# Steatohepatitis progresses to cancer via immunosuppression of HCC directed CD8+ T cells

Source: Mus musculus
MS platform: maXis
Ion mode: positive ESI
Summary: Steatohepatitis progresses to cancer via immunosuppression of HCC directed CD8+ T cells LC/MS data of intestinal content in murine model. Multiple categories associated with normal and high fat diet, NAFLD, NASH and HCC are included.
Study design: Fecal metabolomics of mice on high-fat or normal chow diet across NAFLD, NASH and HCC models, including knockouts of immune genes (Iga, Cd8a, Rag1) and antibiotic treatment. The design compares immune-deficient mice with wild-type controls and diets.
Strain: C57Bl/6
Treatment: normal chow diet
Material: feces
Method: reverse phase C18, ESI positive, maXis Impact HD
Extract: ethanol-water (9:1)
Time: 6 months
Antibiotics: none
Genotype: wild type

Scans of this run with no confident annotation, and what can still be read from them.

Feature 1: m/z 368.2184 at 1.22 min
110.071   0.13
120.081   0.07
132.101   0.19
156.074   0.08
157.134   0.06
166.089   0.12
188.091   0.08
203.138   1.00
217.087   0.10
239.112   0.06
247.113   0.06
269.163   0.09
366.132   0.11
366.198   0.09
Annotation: By mass alone: 120.081 C8H10N+, 110.071 C5H8N3+. Formula: undetermined. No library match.

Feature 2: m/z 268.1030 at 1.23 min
86.099   0.03
99.044   0.03
117.056   0.04
120.081   0.49 C8H10N+
121.083   0.05
130.085   0.03
135.029   0.05 C5H3N4O+
136.073   0.02
137.048   0.02
152.057   1.00 C5H6N5O+
153.061   0.06
175.118   0.02
197.124   0.02
258.145   0.03
Annotation: [M+H]+ of C10H13N5O4; best candidate, uncertain: 2'-Deoxyguanosine, N=c1nc(O)c2ncn(C3CC(O)C(CO)O3)c2[nH]1.
Possible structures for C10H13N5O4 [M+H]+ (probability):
2'-Deoxyguanosine, N=c1nc(O)c2ncn(C3CC(O)C(CO)O3)c2[nH]1 (0.57)
Nc1nc(=O)c2ncn(C3OC(CO)CC3O)c2[nH]1 (0.04)
not listed (0.39)

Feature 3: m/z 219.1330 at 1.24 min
86.097   0.06 C5H12N+
120.079   0.01
130.089   0.01
132.102   0.34 C6H14NO2+ (C3H5NO2 lost)
133.104   0.01
173.129   0.20 C8H17N2O2+ (CH2O2 lost)
174.130   0.02
177.004   0.02
195.018   0.02
201.121   0.09
202.126   0.01
219.132   1.00 precursor
Annotation: Ion C9H19N2O4+, likely [M+H]+ of C9H18N2O4; structure open. Class: Carboxylic acids and derivatives. A better scan would help confirm this.
Possible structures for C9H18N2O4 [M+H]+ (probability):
Serylleucine, CC(C)CC(NC(=O)C(N)CO)C(=O)O (0.31)
Ser-Ile, CCC(C)C(NC(=O)C(N)CO)C(=O)O (0.08)
not listed (0.61)

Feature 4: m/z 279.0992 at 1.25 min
84.044   0.17 C4H6NO+
84.081   0.07 C5H10N+
85.028   0.08 C4H5O2+
98.975   0.12 H3O4S+
104.055   0.08
120.081   1.00 C8H10N+
130.091   0.10
133.031   0.10 C5H9O2S+ from *C(CCSC)C(=O)O
147.111   0.09
150.057   0.42 C5H12NO2S+ from *NC(CCSC)C(=O)O
164.983   0.10
216.065   0.08
271.182   0.07
279.098   0.28 precursor
Annotation: [M+H]+ of C10H18N2O5S, probably gamma-Glutamylmethionine, CSCCC(NC(=O)CCC(N)C(=O)O)C(=O)O. Class: Carboxylic acids and derivatives. A better scan would help confirm this.
Possible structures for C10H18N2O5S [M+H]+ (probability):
gamma-Glutamylmethionine, CSCCC(NC(=O)CCC(N)C(=O)O)C(=O)O (0.70)
not listed (0.30)

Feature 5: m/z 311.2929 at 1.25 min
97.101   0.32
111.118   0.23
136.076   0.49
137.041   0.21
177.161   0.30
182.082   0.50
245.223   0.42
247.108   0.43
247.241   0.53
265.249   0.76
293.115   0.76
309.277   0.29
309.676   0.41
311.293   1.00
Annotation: By mass alone: 97.101 C7H13+. Formula: undetermined. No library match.

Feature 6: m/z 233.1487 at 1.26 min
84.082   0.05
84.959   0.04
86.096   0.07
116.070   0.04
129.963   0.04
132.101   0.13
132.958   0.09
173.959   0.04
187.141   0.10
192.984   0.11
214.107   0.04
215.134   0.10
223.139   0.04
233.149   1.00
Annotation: Ion C10H21N2O4+, likely [M+H]+ of C10H20N2O4; structure open.

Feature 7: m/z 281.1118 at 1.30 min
84.081   0.12 C5H10N+
104.053   0.03
115.088   0.05
120.081   1.00 C8H10N+
121.084   0.11
130.082   0.03
133.037   0.04
147.111   0.09
150.060   0.07
186.084   0.04
220.974   0.04
276.150   0.04
279.098   0.06
281.111   0.24 precursor
Annotation: Tentative composition C13H17N2O5+. Class: Carboxylic acids and derivatives.
Possible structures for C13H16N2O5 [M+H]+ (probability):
H-phe-asp-oh, NC(Cc1ccccc1)C(=O)NC(CC(=O)O)C(=O)O (0.48)
not listed (0.52)

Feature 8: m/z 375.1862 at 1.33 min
86.096   0.38 C5H12N+
118.085   0.33
129.100   0.43
130.049   0.27 C5H8NO3+
130.085   0.27
147.076   0.80 C5H11N2O3+
156.075   0.28
183.109   0.25 C4H15N4O4+
199.108   0.25 C9H15N2O3+
201.122   1.00 C9H17N2O3+
202.125   0.31
229.118   0.47 C10H17N2O4+
373.187   0.32
375.187   0.63 precursor
Annotation: Tentative composition C15H27N4O7+. A better scan would help confirm this.

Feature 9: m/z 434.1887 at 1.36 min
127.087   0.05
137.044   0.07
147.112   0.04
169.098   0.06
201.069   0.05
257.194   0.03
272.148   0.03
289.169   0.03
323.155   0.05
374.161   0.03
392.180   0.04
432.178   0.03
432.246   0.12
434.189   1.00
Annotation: Precursor loses C2H2O to 392.180. By mass alone: 147.112 C6H15N2O2+, 127.087 C6H11N2O+. Formula: undetermined. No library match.

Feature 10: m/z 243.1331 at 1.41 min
84.081   0.39 C5H10N+
86.096   0.80 C5H12N+
110.072   0.19
129.104   0.52
130.096   0.18
132.101   0.40 C6H14NO2+
143.119   0.23
147.113   0.33 C6H15N2O2+ (C5H4O2 lost)
158.094   0.22
175.119   0.27
185.163   0.22
197.128   1.00 C10H17N2O2+ (CH2O2 lost)
226.120   0.18
243.134   0.96 precursor
Annotation: Ion C11H19N2O4+, likely [M+H]+ of C11H18N2O4; structure open. Class: Carboxylic acids and derivatives.
Possible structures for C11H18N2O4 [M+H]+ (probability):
Pyroglutamylleucine, CC(C)CC(NC(=O)C1CCC(=O)N1)C(=O)O (0.12)
CC=C(NC=O)C(=O)NC(CC(C)C)C(=O)O (in silico) (0.04)
not listed (0.84)

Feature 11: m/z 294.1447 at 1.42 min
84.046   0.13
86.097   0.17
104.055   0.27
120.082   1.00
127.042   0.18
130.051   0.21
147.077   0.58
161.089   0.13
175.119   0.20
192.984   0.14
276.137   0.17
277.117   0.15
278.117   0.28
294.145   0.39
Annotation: The ion is C14H20N3O4+. A better scan would help confirm this.

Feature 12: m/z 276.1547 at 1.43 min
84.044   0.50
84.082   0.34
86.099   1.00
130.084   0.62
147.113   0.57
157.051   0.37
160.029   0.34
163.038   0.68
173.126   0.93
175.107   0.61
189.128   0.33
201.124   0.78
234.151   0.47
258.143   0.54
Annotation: Precursor loses C2H5NO2 to 201.124, C5H7NO3 to 147.113. By mass alone: 84.044 C4H6NO+. Formula: undetermined. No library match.

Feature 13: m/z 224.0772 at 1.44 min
86.095   0.05
120.081   0.05
129.100   0.04
131.079   0.06
135.034   0.04
143.116   0.04
159.077   0.04
159.969   0.06
161.046   0.11 C7H5N4O+ (CH5NO2 lost)
175.118   0.04
178.072   1.00 C7H8N5O+ (CH2O2 lost)
195.014   0.06
209.128   0.05
224.077   0.95 precursor
Annotation: Ion C8H10N5O3+, likely [M+H]+ of C8H9N5O3; structure open.
Possible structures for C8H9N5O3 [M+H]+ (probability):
2-[(6-oxo-1,7-dihydropurin-2-yl)amino]propanoic acid, CC(Nc1nc2nc[nH]c2c(=O)[nH]1)C(=O)O (0.11)
not listed (0.89)

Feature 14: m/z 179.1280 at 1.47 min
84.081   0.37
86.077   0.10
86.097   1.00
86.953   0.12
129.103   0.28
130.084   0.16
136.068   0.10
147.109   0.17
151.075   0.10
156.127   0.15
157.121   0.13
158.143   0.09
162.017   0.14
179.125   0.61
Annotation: By mass alone: 86.097 C5H12N+, 84.081 C5H10N+. Formula: undetermined. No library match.

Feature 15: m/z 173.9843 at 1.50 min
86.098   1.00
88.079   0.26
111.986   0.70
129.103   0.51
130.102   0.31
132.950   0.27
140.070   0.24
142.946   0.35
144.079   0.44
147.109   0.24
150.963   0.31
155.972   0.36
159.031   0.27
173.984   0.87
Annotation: Tentative composition C5H4NO4S+. A better scan would help confirm this. Some main peaks are unassigned, so the spectrum may be mixed.

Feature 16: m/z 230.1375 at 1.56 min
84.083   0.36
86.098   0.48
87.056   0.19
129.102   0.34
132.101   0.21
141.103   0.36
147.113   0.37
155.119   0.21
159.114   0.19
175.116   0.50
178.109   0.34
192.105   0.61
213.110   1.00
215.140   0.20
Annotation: Tentative composition C11H20NO4+. Some main peaks are unassigned, so the spectrum may be mixed.

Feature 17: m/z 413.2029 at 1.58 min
110.072   0.07
136.074   0.13
137.046   0.14 C5H5N4O+
138.057   0.08
187.109   1.00
189.111   0.06
199.108   0.29 C9H15N2O3+
204.086   0.20 C8H14NO5+
227.104   0.20 C10H15N2O4+
237.129   0.07
250.126   0.11
411.167   0.07
411.230   0.07
413.204   0.70 precursor
Annotation: Ion C18H29N4O7+, likely [M+H]+ of C18H28N4O7; structure open.
Possible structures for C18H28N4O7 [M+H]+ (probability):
CC(NC(=O)C1CCCN1C(=O)C(CCC(=O)O)NC(=O)C1CCCN1)C(=O)O (in silico) (0.16)
not listed (0.84)

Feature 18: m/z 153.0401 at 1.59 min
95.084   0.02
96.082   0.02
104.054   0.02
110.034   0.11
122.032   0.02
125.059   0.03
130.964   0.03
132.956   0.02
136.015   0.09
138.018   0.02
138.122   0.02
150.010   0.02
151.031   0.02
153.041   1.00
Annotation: Ion C5H5N4O2+, likely [M+H]+ of C5H4N4O2; structure open.

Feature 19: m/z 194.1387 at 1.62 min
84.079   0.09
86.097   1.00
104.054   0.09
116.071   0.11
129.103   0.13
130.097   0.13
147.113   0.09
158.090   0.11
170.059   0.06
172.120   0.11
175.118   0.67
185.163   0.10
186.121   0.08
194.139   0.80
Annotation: By mass alone: 86.097 C5H12N+. Formula: undetermined. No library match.

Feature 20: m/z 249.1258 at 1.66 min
84.045   0.09 C4H6NO+
84.083   0.11
104.054   0.07
120.078   0.30
129.103   0.13 C6H13N2O+
133.029   0.11 C8H5O2+
136.074   0.09
147.113   0.13 C6H15N2O2+
150.058   0.67 C5H12NO2S+ (C5H9NO lost)
156.079   0.14
175.120   0.11
223.107   0.15
244.163   0.10
249.126   1.00 precursor
Annotation: [M+H]+ of C10H20N2O3S; a weak lead is met-val, CSCCC(N)C(=O)NC(C(=O)O)C(C)C or something close to it. A better scan would help confirm this.
Possible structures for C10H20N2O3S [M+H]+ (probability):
met-val, CSCCC(N)C(=O)NC(C(=O)O)C(C)C (0.40)
not listed (0.60)

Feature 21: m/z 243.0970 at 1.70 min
84.082   0.05 C5H10N+
86.098   0.17
99.046   0.05
117.054   0.13 C5H9O3+
127.051   1.00 C5H7N2O2+
128.053   0.09
129.103   0.04
132.101   0.05
147.111   0.03
158.094   0.04
175.118   0.08
190.079   0.04
197.129   0.09
215.137   0.07
Annotation: Ion C10H15N2O5+, likely [M+H]+ of C10H14N2O5; structure open. A better scan would help confirm this.

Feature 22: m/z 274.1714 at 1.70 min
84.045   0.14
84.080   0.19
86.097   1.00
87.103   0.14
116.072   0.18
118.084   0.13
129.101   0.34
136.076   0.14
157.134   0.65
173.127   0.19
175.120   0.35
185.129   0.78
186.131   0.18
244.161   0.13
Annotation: Precursor loses CH2O to 244.161. Formula: undetermined. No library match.

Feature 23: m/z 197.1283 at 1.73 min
84.082   0.26
103.053   0.08
111.981   0.05
120.081   1.00 C8H10N+ (C2H7NO2 lost)
121.084   0.14
129.102   0.13 C6H13N2O+ (C4H4O lost)
130.086   0.14 C6H12NO2+ (C4H5N lost)
147.112   0.30 C6H15N2O2+ (C4H2 lost)
148.117   0.04
170.059   0.04
173.986   0.13
175.117   0.04
187.098   0.05
197.129   0.57 precursor
Annotation: Tentative composition C10H17N2O2+. A better scan would help confirm this.

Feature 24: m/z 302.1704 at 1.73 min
84.083   0.24
86.097   1.00 C5H12N+
129.103   0.30 C6H13N2O+
132.101   0.17 C6H14NO2+
147.111   0.16
155.080   0.27
157.133   0.55 C8H17N2O+
175.119   0.34
185.128   0.73 C9H17N2O2+
187.144   0.19 C9H19N2O2+
201.123   0.21 C9H17N2O3+
215.138   0.43 C10H19N2O3+ (C3H5NO2 lost)
286.175   0.27
302.171   0.58 precursor
Annotation: Ion C13H24N3O5+, likely [M+H]+ of C13H23N3O5; structure open.

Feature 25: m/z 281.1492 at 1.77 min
84.083   0.08
86.098   0.09
102.056   0.06
116.070   0.05 C5H10NO2+
119.049   0.05 C8H7O+
120.079   0.06
129.101   0.06
136.075   1.00 C8H10NO+
137.080   0.08
150.077   0.22
175.119   0.11
182.080   0.08 C9H12NO3+ (C5H9NO lost)
235.144   0.07 C13H19N2O2+ (CH2O2 lost)
281.149   0.67 precursor
Annotation: Likely Tyrosyl-Valine, CC(C)C(NC(=O)C(N)Cc1ccc(O)cc1)C(=O)O or a close isomer (C14H20N2O4, [M+H]+). Class: Carboxylic acids and derivatives.
Possible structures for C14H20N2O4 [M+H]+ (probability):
Tyrosyl-Valine, CC(C)C(NC(=O)C(N)Cc1ccc(O)cc1)C(=O)O (0.81)
not listed (0.19)

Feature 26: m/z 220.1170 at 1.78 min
84.081   0.02 C5H10N+
86.096   0.04 C5H12N+
90.055   0.15 C3H8NO2+
98.024   0.02 C4H4NO2+
116.034   0.04 C4H6NO3+ from *C(=O)NCCC(=O)O
120.081   0.03 C8H10N+
124.076   0.04 C7H10NO+ (C2H8O4 lost)
132.102   0.02 C6H14NO2+ (C3H4O3 lost)
142.085   0.02 C7H12NO2+ (C2H6O3 lost)
173.130   0.06
175.119   0.02
184.097   0.08 C9H14NO3+ (2 H2O lost)
202.106   0.11 C9H16NO4+ (H2O lost)
220.117   1.00 precursor
Annotation: [M+H]+ of C9H17NO5, probably pantothenic acid, CC(C)(CO)C(O)C(=O)NCCC(=O)O. Class: Organooxygen compounds.
Possible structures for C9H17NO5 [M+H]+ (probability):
pantothenic acid, CC(C)(CO)C(O)C(=O)NCCC(=O)O (0.84)
not listed (0.16)

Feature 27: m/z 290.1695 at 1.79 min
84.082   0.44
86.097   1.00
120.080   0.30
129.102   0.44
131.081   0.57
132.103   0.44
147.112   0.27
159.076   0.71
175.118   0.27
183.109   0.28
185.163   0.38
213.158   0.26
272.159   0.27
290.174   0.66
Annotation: Precursor loses H2O to 272.159. Tentative formulas, best first: C12H24N3O5+, score 0.79. Top candidate: [M+H]+ of C12H23N3O5. If C12H24N3O5+: fragments: 272.159 C12H22N3O4+, 213.158 C11H21N2O2+, 159.076 C6H11N2O3+, 147.112 C6H15N2O2+, 131.081 C5H11N2O2+, 129.102 C6H13N2O+, 120.080 C8H10N+, 86.097 C5H12N+. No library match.

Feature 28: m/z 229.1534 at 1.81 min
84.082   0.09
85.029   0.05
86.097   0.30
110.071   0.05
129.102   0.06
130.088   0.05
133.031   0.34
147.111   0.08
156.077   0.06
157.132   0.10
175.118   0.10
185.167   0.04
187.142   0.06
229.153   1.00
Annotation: The ion is C11H21N2O3+. A better scan would help confirm this.

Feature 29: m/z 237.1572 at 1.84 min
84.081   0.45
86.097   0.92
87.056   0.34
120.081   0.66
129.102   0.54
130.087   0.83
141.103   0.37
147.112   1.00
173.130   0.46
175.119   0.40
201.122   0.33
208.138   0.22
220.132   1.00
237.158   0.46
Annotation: Precursor loses NH3 to 220.132. By mass alone: 147.112 C6H15N2O2+, 141.103 C7H13N2O+, 130.087 C6H12NO2+, 87.056 C3H7N2O+, 86.097 C5H12N+, 84.081 C5H10N+. Tentative formulas, best first: C11H22N2NaO2+, score 0.10. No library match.
